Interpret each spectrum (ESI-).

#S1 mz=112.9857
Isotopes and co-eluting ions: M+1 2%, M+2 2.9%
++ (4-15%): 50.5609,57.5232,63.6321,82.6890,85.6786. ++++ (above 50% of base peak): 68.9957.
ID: [M-H]- of C2HF3O2, probably Trifluoroacetic acid, O=C(O)C(F)(F)F. Class: Carboxylic acids and derivatives. A better scan would help confirm this. tR 269 s. Energy setting: 40.
Peak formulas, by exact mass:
m/z 68.9957 CF3- (CO2 lost)
Possible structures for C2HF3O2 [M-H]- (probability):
Trifluoroacetic acid, O=C(O)C(F)(F)F, p=77%
something else, p=23%

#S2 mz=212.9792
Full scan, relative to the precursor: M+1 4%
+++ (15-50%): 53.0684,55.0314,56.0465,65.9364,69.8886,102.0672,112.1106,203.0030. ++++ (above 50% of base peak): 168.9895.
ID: Tentatively PFBA, O=C(O)C(F)(F)C(F)(F)C(F)(F)F (C4HF7O2, [M-H]-). Much of the strong signal is not assigned to this ion. tR 254 s. Energy setting: 40.

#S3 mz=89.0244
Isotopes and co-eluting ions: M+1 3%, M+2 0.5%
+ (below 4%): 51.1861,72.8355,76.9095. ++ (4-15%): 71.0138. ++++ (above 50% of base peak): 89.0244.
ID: The ion is C3H5O3-. tR 245 s. Energy setting: 40.

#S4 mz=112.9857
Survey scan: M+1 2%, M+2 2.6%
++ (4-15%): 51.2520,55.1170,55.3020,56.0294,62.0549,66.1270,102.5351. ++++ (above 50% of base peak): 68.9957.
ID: Tentatively Trifluoroacetic acid, O=C(O)C(F)(F)F (C2HF3O2, [M-H]-). tR 265 s. Energy setting: 40.
Peak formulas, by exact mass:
m/z 68.9957 CF3- (CO2 lost)
Possible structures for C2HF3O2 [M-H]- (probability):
Trifluoroacetic acid, O=C(O)C(F)(F)F, p=60%
2,2-difluoro-2-hydroxyacetyl fluoride, O=C(F)C(O)(F)F, p=11%
3,3,4-trifluorodioxetane, FC1OOC1(F)F, p=5%
something else, p=24%

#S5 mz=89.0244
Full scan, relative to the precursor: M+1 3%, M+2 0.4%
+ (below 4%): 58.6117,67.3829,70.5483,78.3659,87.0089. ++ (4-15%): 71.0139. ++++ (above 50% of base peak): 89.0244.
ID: The ion is C3H5O3-. A better scan would help confirm this. tR 265 s. Energy setting: 40.

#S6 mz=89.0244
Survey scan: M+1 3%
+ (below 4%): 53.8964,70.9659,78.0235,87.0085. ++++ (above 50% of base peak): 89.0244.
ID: Likely formula C3H6O3 ([M-H]-, ion C3H5O3-). tR 258 s. Energy setting: 40.

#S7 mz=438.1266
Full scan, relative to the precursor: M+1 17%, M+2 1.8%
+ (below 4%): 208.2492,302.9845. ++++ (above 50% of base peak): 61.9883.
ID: Tentative formulas, best first: C16H24NO13- (48% of fragment height). tR 268 s. Energy setting: 40.

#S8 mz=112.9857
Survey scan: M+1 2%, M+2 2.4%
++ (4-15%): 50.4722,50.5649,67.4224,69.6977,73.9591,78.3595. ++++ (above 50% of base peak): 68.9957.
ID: Tentatively Trifluoroacetic acid, O=C(O)C(F)(F)F (C2HF3O2, [M-H]-). Class: Carboxylic acids and derivatives. A better scan would help confirm this. tR 257 s. Energy setting: 40.
Peak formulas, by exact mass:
m/z 68.9957 CF3- (CO2 lost)
Possible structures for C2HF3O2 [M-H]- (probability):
Trifluoroacetic acid, O=C(O)C(F)(F)F, p=54%
2,2-difluoro-2-hydroxyacetyl fluoride, O=C(F)C(O)(F)F, p=12%
3,3,4-trifluorodioxetane, FC1OOC1(F)F, p=5%
something else, p=29%

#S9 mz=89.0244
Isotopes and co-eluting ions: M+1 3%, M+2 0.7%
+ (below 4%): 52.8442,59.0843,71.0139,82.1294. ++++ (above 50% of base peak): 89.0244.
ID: The ion is C3H5O3-. A better scan would help confirm this. tR 255 s. Energy setting: 40.

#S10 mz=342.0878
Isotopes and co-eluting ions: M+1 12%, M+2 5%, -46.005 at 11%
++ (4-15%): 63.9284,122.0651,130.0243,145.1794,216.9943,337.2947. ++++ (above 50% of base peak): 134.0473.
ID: Best ion formula, uncertain: C12H16N5O5S-. tR 256 s. Energy setting: 40.
Peak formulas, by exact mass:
m/z 122.0651 C4H12NOS-
m/z 134.0473 C5H4N5-

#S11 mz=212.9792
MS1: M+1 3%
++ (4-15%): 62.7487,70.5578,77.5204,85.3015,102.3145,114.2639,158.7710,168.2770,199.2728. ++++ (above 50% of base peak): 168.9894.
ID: Best ion formula, uncertain: C4F7O2-. A better scan would help confirm this. Much of the strong signal is not assigned to this ion. tR 250 s. Energy setting: 40.

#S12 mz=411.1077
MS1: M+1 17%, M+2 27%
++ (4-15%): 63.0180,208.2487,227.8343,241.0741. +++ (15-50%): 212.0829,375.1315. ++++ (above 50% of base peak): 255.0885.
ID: [M+Cl]- of C17H20N4O6, probably Riboflavin, Cc1cc2nc3c(=O)[nH]c(=O)nc-3n(CC(O)C(O)C(O)CO)c2cc1C. tR 269 s. Energy setting: 40.
Peak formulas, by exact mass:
m/z 212.0829 C12H10N3O-
m/z 375.1315 C17H19N4O6- (HCl lost)
Possible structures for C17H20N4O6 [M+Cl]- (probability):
Riboflavin, Cc1cc2nc3c(=O)[nH]c(=O)nc-3n(CC(O)C(O)C(O)CO)c2cc1C, p=73%
Cc1cc2nc(-c3nnco3)c(=O)n(CC(O)C(O)C(O)CO)c2cc1C, p=7%
Cc1cc(CC(O)C(O)C(O)CO)c2nc3[nH]c(=O)[nH]c(=O)c3nc2c1C, p=5%
Cc1cc2nc3[nH]c(=O)n(CC(O)C(O)C(O)CO)c(=O)c3nc2cc1C, p=5%
Cc1cccc2c1nc1c(=O)n(C)c(=O)nc-1n2CC(O)C(O)C(O)CO, p=4%
something else, p=6%

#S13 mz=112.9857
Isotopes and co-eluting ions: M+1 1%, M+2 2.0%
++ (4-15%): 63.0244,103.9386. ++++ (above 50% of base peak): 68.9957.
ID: Tentatively Trifluoroacetic acid, O=C(O)C(F)(F)F (C2HF3O2, [M-H]-). Class: Carboxylic acids and derivatives. tR 261 s. Energy setting: 40.
Peak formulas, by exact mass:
m/z 68.9957 CF3- (CO2 lost)
Possible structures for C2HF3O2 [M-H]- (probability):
Trifluoroacetic acid, O=C(O)C(F)(F)F, p=60%
2,2-difluoro-2-hydroxyacetyl fluoride, O=C(F)C(O)(F)F, p=11%
3,3,4-trifluorodioxetane, FC1OOC1(F)F, p=4%
something else, p=25%

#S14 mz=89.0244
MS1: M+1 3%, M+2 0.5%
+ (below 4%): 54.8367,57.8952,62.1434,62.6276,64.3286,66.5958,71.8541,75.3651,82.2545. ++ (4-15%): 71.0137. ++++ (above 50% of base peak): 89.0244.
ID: The ion is C3H5O3-. A better scan would help confirm this. tR 248 s. Energy setting: 40.

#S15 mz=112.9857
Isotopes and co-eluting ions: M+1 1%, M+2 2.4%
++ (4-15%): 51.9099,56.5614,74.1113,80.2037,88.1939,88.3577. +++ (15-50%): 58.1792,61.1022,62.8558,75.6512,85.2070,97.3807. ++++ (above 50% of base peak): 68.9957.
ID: [M-H]- of C2HF3O2; a weak lead is Trifluoroacetic acid, O=C(O)C(F)(F)F or something close to it. Much of the strong signal is not assigned to this ion. tR 252 s. Energy setting: 40.

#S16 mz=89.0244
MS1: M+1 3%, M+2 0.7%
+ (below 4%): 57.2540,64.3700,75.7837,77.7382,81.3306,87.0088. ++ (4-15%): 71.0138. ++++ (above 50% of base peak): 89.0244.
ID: The ion is C3H5O3-. A better scan would help confirm this. tR 238 s. Energy setting: 40.

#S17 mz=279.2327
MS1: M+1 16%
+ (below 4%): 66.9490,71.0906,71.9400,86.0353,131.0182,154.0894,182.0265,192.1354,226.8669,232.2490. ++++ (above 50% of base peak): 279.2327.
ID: Best ion formula, uncertain: C18H31O2-. tR 264 s. Energy setting: 40.

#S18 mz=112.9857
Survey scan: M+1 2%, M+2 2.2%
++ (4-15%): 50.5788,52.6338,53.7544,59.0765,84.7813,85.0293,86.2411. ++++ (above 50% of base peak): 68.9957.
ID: Tentatively Trifluoroacetic acid, O=C(O)C(F)(F)F (C2HF3O2, [M-H]-). Class: Carboxylic acids and derivatives. tR 272 s. Energy setting: 40.
Peak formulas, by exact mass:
m/z 68.9957 CF3- (CO2 lost)
Possible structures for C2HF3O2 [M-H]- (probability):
Trifluoroacetic acid, O=C(O)C(F)(F)F, p=60%
2,2-difluoro-2-hydroxyacetyl fluoride, O=C(F)C(O)(F)F, p=11%
3,3,4-trifluorodioxetane, FC1OOC1(F)F, p=5%
something else, p=24%

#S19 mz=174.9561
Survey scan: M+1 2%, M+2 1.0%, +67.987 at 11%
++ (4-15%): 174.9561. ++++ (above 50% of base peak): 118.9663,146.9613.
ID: Likely inorganic or metal-containing ion. A better scan would help confirm this. tR 266 s. Energy setting: 40.

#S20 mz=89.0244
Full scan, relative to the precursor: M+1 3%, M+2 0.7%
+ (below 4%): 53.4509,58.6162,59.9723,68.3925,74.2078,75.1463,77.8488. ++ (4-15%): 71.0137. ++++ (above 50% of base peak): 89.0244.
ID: The ion is C3H5O3-. A better scan would help confirm this. tR 276 s. Energy setting: 40.

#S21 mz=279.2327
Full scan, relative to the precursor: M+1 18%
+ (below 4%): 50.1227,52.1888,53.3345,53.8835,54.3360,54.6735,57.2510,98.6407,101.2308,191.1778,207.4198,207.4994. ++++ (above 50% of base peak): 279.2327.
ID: Best ion formula, uncertain: C18H31O2-. A better scan would help confirm this. tR 268 s. Energy setting: 40.

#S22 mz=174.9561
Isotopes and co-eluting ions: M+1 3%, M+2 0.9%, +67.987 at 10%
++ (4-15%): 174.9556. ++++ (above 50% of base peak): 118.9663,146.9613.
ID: Likely calcium adduct ion: CaC3H3O6-. tR 263 s. Energy setting: 40.

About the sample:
Species: Mus musculus
Instrument: Thermo Q Exactive HF hybrid Orbitrap
Time: 2 days
Method: negative mode, BEH C18
Genotype: wild type
Material: brown adipose tissue
Treatment: cold exposure 4 C
Project: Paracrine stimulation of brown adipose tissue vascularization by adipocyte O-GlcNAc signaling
